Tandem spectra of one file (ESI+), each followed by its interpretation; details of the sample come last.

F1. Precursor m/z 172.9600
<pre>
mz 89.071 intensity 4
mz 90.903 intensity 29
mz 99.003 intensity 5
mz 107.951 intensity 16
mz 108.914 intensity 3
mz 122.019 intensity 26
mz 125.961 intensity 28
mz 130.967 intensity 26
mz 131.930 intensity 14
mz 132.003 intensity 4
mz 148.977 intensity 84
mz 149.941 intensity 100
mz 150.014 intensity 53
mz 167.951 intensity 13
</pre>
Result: Likely inorganic or metal-containing ion. Retention time: 5.2 min.

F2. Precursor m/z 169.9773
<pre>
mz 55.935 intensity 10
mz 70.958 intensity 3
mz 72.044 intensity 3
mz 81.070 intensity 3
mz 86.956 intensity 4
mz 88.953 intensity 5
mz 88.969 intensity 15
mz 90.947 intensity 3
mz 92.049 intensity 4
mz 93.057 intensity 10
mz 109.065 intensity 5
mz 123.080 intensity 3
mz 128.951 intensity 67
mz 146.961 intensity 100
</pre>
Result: Likely inorganic or metal-containing ion. Retention time: 5.2 min.

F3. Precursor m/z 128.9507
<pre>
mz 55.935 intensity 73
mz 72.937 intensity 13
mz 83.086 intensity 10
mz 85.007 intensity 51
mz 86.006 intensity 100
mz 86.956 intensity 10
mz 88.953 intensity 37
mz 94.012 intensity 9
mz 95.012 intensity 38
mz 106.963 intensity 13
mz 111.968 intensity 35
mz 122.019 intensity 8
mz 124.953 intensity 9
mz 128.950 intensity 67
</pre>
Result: Likely inorganic or metal-containing ion. Retention time: 5.2 min.

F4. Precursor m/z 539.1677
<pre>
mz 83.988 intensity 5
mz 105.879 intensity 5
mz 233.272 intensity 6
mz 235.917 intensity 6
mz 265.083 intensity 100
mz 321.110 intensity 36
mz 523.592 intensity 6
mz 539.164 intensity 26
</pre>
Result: Ion formula probably C30H28NaO8+. Another ion of the same compound would help confirm this. Retention time: 5.3 min.
Peak formulas, by exact mass: m/z 539.164 C30H28NaO8+ precursor; m/z 321.110 C18H18NaO4+; m/z 265.083 C15H14NaO3+

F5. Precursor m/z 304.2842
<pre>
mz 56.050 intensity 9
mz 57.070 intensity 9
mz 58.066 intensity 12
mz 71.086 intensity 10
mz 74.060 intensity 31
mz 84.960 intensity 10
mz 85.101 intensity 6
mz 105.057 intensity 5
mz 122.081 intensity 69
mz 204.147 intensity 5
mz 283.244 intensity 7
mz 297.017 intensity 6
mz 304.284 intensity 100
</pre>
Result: C17H38NO3+; most likely C17H37NO3 as [M+H]+. No structure assigned. Retention time: 5.3 min.
Peak formulas, by exact mass: m/z 304.284 C17H38NO3+ precursor; m/z 122.081 C4H12NO3+; m/z 85.101 C6H13+; m/z 74.060 C3H8NO+; m/z 71.086 C5H11+; m/z 58.066 C3H8N+; m/z 57.070 C4H9+; m/z 56.050 C3H6N+
Ranked candidates for C17H37NO3 [M+H]+: N,N-bis(2-hydroxyethyl)tridecan-1-amine oxide, CCCCCCCCCCCCC[N+]([O-])(CCO)CCO (0.51); CCCCCCCCCCCC(C)[N+]([O-])(CCO)CCO (in silico) (0.03); not listed (0.46)

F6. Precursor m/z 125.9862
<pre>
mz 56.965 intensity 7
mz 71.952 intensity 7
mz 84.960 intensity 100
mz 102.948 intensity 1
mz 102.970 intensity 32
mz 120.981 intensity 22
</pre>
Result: Probably not a sample metabolite as such: calcium adduct ion, CaC3H4NO2+. Retention time: 5.3 min.

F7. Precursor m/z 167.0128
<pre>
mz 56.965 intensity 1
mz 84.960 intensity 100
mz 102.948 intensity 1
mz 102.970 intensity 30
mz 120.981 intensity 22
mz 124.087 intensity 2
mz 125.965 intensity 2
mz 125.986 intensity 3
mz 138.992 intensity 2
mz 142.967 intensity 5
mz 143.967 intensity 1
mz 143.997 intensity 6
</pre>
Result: Likely inorganic or metal-containing ion. Retention time: 5.3 min.

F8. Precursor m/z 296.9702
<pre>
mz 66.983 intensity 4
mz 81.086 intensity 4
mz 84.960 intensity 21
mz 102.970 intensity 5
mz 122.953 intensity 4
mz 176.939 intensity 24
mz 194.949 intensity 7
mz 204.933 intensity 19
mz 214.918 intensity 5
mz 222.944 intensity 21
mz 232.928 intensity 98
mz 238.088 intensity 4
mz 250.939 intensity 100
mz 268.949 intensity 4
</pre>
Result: Likely inorganic or metal-containing ion. Retention time: 5.4 min.

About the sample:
Acquired on: Q Exactive
Preparation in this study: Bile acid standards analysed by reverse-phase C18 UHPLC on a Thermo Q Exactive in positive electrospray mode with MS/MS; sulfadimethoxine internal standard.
Run type: standard
Method: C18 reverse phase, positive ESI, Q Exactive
Data set: ONR Primary Bile acids
